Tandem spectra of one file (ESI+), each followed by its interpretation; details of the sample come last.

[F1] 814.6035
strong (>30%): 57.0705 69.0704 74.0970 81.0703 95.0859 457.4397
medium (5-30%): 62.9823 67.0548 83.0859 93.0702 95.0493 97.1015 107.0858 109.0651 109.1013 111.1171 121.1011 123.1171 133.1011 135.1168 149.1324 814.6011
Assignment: Small ions: 149.1324 C11H17+, 111.1171 C8H15+, 109.1013 C8H13+, 109.0651 C7H9O+, 107.0858 C8H11+, 97.1015 C7H13+, 95.0859 C7H11+, 95.0493 C6H7O+, 93.0702 C7H9+, 83.0859 C6H11+, 81.0703 C6H9+, 74.0970 C4H12N+, 67.0548 C5H7+. It comes off at 12.8 min.

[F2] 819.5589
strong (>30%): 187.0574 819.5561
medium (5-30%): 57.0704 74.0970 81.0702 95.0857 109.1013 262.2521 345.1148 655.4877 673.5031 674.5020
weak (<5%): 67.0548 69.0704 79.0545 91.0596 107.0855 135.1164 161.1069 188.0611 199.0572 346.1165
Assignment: Precursor loses C6H10O4 to 673.5031. Small ions: 109.1013 C8H13+, 107.0855 C8H11+, 95.0857 C7H11+, 81.0702 C6H9+, 79.0545 C6H7+, 74.0970 C4H12N+. It comes off at 12.8 min.

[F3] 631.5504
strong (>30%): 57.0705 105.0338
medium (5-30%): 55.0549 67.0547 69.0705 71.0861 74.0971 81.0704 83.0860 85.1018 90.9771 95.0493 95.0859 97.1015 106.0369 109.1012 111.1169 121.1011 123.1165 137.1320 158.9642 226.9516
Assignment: Small ions: 111.1169 C8H15+, 109.1012 C8H13+, 97.1015 C7H13+, 95.0859 C7H11+, 95.0493 C6H7O+, 83.0860 C6H11+, 81.0704 C6H9+, 67.0547 C5H7+. It comes off at 12.9 min.

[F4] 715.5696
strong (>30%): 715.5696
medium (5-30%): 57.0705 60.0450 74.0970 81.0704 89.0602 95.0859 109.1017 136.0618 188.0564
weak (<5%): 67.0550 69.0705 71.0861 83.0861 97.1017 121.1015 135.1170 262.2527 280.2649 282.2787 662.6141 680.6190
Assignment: Small ions: 136.0618 C5H6N5+, 109.1017 C8H13+, 97.1017 C7H13+, 95.0859 C7H11+, 89.0602 C4H9O2+, 81.0704 C6H9+, 74.0970 C4H12N+. Possible markers: 136.0618 (protonated adenine), 89.0602 (polyethylene glycol unit). It comes off at 12.9 min.

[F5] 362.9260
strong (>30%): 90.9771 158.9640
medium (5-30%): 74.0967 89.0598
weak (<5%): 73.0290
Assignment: Reads as salt cluster ion (C5H5O10Na6+). Estimated probability 0.94. It comes off at 12.8 min.

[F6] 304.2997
strong (>30%): 80.0500 [C5H6N+] 304.2998 [C21H38N+ (precursor)]
medium (5-30%): 57.0705 [C4H9+] 91.0546 [C7H7+]
weak (<5%): 58.0656 [C3H8N+] 71.0861 [C5H11+] 81.0534 85.1013 [C6H13+] 186.9304 285.0098
Assignment: [M]+ of C21H38N; a weak lead is Benzododecinium, CCCCCCCCCCCC[N+](C)(C)Cc1ccccc1 or something close to it. Estimated probability 0.68. It comes off at 12.8 min.
Structure candidates for C21H38N [M]+, most likely first: Benzododecinium, CCCCCCCCCCCC[N+](C)(C)Cc1ccccc1 0.68 | Cetylpyridinium, CCCCCCCCCCCCCCCC[n+]1ccccc1 0.06 | none of these 0.26

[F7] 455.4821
strong (>30%): 57.0705 [C4H9+] 69.0704 [C5H9+] 71.0861 [C5H11+] 83.0860 [C6H11+] 85.1016 [C6H13+] 97.1016 [C7H13+]
medium (5-30%): 55.0549 [C4H7+] 67.0548 [C5H7+] 74.0970 79.0548 81.0705 [C6H9+] 89.0600 93.0701 95.0861 [C7H11+] 109.0651 109.1014 [C8H13+] 111.1166 [C8H15+] 121.1016 125.1326 [C9H17+] 135.1169 184.8904 413.4003
Assignment: C30H63O2+; most likely C30H62O2 as [M+H]+. No structure assigned. Estimated probability 0.90. It comes off at 12.8 min.
Structure candidates for C30H62O2 [M+H]+, most likely first: triacontane-1,13-diol, CCCCCCCCCCCCCCCCCC(O)CCCCCCCCCCCCO 0.08 | triacontane-1,15-diol, CCCCCCCCCCCCCCCC(O)CCCCCCCCCCCCCCO 0.04 | triacontane-1,16-diol, CCCCCCCCCCCCCCC(O)CCCCCCCCCCCCCCCO 0.04 | none of these 0.84

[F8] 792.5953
strong (>30%): 792.5970 [C41H87KNO10+ (precursor)]
medium (5-30%): 57.0705 [C4H9+] 74.0970 [C4H12N+] 81.0704 [C6H9+] 95.0860 [C7H11+] 459.3211 511.2876 537.3032 [C24H50KO10+]
weak (<5%): 59.0497 [C3H7O+] 67.0549 [C5H7+] 69.0706 [C5H9+] 70.0656 [C4H8N+] 71.0861 [C5H11+] 83.0860 [C6H11+] 88.0635 97.1013 [C7H13+] 109.1014 [C8H13+] 121.1015 123.1171 147.1173 460.3233 617.5173
Assignment: Ion formula probably C41H87KNO10+. Another ion of the same compound would help confirm this. Estimated probability 0.65. It comes off at 12.8 min.

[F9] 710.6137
strong (>30%): 57.0705 [C4H9+] 59.0498 [C3H7O+] 71.0861 [C5H11+] 74.0971 85.1016 [C6H13+]
medium (5-30%): 55.0548 [C4H7+] 60.0449 69.0704 [C5H9+] 70.0657 81.0702 [C6H9+] 83.0859 [C6H11+] 89.0600 95.0856 [C7H11+] 97.1017 [C7H13+] 99.1172 [C7H15+] 111.1170 [C8H15+] 117.0910 [C6H13O2+] 119.0860 [C9H11+] 188.0558 [C7H10NO5+] 303.3136 427.2546 683.4886
Assignment: Ion formula probably C39H84NO9+. Estimated probability 0.59. It comes off at 12.8 min.

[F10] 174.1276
strong (>30%): 174.1276 [C12H16N+ (precursor)]
medium (5-30%): 118.0653 [C8H8N+ (C4H8 lost)] 132.0808 [C9H10N+ (C3H6 lost)] 145.0882 159.1038 [C11H13N+•]
weak (<5%): 57.0341 73.0289 86.0603 104.0706 106.0648 [C7H8N+ (C5H8 lost)] 117.0579 128.0706 131.0730 133.0845 133.1015 144.0812 [C10H10N+ (C2H6 lost)] 146.0965 [C10H12N+ (C2H4 lost)] 148.0967 158.0804 158.0957 [C11H12N+ (CH4 lost)]
Assignment: [M+H]+ of C12H15N, probably 2,2,4-Trimethyl-1,2-dihydroquinoline, CC1=CC(C)(C)Nc2ccccc21. Likely class: Quinolines and derivatives. Estimated probability 0.84. It comes off at 12.9 min.
Structure candidates for C12H15N [M+H]+, most likely first: 2,2,4-Trimethyl-1,2-dihydroquinoline, CC1=CC(C)(C)Nc2ccccc21 0.84 | none of these 0.16

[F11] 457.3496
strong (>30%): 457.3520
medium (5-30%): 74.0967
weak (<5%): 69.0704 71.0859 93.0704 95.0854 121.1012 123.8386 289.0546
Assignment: Small ions: 95.0854 C7H11+, 93.0704 C7H9+, 74.0967 C4H12N+, 71.0859 C5H11+, 69.0704 C5H9+. It comes off at 12.9 min.

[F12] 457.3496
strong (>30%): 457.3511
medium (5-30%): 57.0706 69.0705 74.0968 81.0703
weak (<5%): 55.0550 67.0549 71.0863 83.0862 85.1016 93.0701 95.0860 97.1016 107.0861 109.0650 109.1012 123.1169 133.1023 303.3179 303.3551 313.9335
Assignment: Small ions: 109.1012 C8H13+, 109.0650 C7H9O+, 97.1016 C7H13+, 95.0860 C7H11+, 93.0701 C7H9+, 85.1016 C6H13+, 81.0703 C6H9+, 74.0968 C4H12N+. It comes off at 12.8 min.

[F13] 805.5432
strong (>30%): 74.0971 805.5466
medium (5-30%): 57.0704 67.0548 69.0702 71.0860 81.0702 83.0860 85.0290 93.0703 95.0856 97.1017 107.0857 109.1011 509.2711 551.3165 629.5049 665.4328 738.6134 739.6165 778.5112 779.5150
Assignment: Small ions: 109.1011 C8H13+, 107.0857 C8H11+, 97.1017 C7H13+, 95.0856 C7H11+, 93.0703 C7H9+, 83.0860 C6H11+, 81.0702 C6H9+, 71.0860 C5H11+, 69.0702 C5H9+. It comes off at 12.8 min.

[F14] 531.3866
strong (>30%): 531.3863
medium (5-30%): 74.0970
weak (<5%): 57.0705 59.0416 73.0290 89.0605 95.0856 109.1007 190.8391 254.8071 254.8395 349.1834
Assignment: Composition C27H56NaO8+; not identified further. Another ion of the same compound would help confirm this. It comes off at 12.8 min.

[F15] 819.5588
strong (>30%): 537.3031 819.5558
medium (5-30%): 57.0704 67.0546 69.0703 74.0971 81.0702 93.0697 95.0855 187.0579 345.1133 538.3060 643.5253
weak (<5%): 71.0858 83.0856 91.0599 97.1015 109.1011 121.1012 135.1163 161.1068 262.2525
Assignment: Small ions: 109.1011 C8H13+, 97.1015 C7H13+, 95.0855 C7H11+, 93.0697 C7H9+, 83.0856 C6H11+, 81.0702 C6H9+, 71.0858 C5H11+, 69.0703 C5H9+, 67.0546 C5H7+, 57.0704 C4H9+. It comes off at 12.9 min.

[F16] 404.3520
strong (>30%): 92.0499 [C6H6N+] 404.3517 [C26H46NO2+ (precursor)]
medium (5-30%): 74.0970 [C4H12N+] 110.0603 [C6H8NO+]
weak (<5%): 57.0705 [C4H9+] 65.0390 [C5H5+] 69.0703 93.0526 93.0584 94.0654 303.3219
Assignment: [M+H]+ of C26H45NO2; a weak lead is pyridin-3-ylmethyl icosanoate, CCCCCCCCCCCCCCCCCCCC(=O)OCc1cccnc1 or something close to it. Likely class: Pyridines and derivatives. Estimated probability 0.51. It comes off at 12.8 min.
Structure candidates for C26H45NO2 [M+H]+, most likely first: pyridin-3-ylmethyl icosanoate, CCCCCCCCCCCCCCCCCCCC(=O)OCc1cccnc1 0.28 | none of these 0.72

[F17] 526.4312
strong (>30%): 89.0601 133.0859
medium (5-30%): 57.0706 [C4H9+] 71.0861 [C5H11+] 74.0969 85.1016 [C6H13+] 177.1124 327.2012 [C14H31O8+]
weak (<5%): 59.0499 83.0860 [C6H11+] 90.0633 97.1013
Assignment: [M+NH4]+ of C27H56O8; a weak lead is CCCCCCCCCCCCCOCCOCCOCCOCCOCCOCCOCCO or something close to it. Likely class: Organooxygen compounds. Estimated probability 0.52. It comes off at 12.9 min.
Structure candidates for C27H56O8 [M+NH4]+, most likely first: CCCCCCCCCCCCCOCCOCCOCCOCCOCCOCCOCCO 0.40 | CC(C)CCCCCCCCCCOCCOCCOCCOCCOCCOCCOCCO 0.04 | none of these 0.56

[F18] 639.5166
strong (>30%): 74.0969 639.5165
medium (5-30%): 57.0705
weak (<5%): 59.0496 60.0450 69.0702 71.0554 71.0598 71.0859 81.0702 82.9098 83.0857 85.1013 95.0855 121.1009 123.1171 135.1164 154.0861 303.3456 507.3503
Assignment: Small ions: 95.0855 C7H11+, 83.0857 C6H11+, 81.0702 C6H9+, 74.0969 C4H12N+. It comes off at 12.8 min.

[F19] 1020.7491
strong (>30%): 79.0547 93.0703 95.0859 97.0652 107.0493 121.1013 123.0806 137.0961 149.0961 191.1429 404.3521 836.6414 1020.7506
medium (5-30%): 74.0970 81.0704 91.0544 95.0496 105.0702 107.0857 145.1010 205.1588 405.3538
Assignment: Small ions: 149.0961 C10H13O+, 137.0961 C9H13O+, 123.0806 C8H11O+, 107.0857 C8H11+, 107.0493 C7H7O+, 105.0702 C8H9+, 97.0652 C6H9O+, 95.0859 C7H11+, 95.0496 C6H7O+, 93.0703 C7H9+, 91.0544 C7H7+, 81.0704 C6H9+, 79.0547 C6H7+, 74.0970 C4H12N+. Possible markers: 91.0544 (benzyl or tropylium). It comes off at 12.8 min.

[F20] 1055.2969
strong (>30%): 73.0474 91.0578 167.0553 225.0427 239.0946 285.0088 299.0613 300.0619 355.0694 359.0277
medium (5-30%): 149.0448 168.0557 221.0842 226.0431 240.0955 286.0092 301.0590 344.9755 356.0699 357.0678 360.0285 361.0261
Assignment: Likely siloxane background ion. Estimated probability 0.95. It comes off at 12.8 min.

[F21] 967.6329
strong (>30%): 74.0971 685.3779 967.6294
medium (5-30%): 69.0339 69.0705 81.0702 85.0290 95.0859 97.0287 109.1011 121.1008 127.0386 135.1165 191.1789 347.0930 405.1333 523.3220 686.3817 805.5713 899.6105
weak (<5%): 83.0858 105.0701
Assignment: Small ions: 127.0386 C6H7O3+, 109.1011 C8H13+, 105.0701 C8H9+, 97.0287 C5H5O2+, 95.0859 C7H11+, 83.0858 C6H11+, 81.0702 C6H9+, 69.0339 C4H5O+. It comes off at 12.8 min.

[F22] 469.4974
strong (>30%): 57.0705 [C4H9+] 69.0704 [C5H9+] 71.0861 [C5H11+] 83.0860 [C6H11+] 85.1016 [C6H13+] 97.1015 [C7H13+] 111.1170 [C8H15+]
medium (5-30%): 55.0549 [C4H7+] 74.0969 81.0704 [C6H9+] 84.0890 89.0602 99.1171 [C7H15+] 125.1324 [C9H17+] 129.9875
weak (<5%): 58.0740 70.0738 72.0893 86.1050 90.9769 98.1048 303.3337
Assignment: C31H65O2+; most likely C31H64O2 as [M+H]+. No structure assigned. Likely class: Fatty Acyls. Estimated probability 0.82. It comes off at 12.8 min.
Structure candidates for C31H64O2 [M+H]+, most likely first: hentriacontane-1,16-diol, CCCCCCCCCCCCCCCC(O)CCCCCCCCCCCCCCCO 0.08 | OCCCCCCCCCCCCCCCCCCCCCCCCCCCCCCCO (in silico) 0.07 | none of these 0.85

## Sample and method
Source given for the study: environmental samples
MS platform: Q Exactive HF
Preparation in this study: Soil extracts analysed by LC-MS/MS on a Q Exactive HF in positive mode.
Material: forest soil
Setting: forest
Method: positive mode LC-MS/MS, Q Exactive HF
Dataset: Tuebingen Forest Soil Meta-Metabolome
Repository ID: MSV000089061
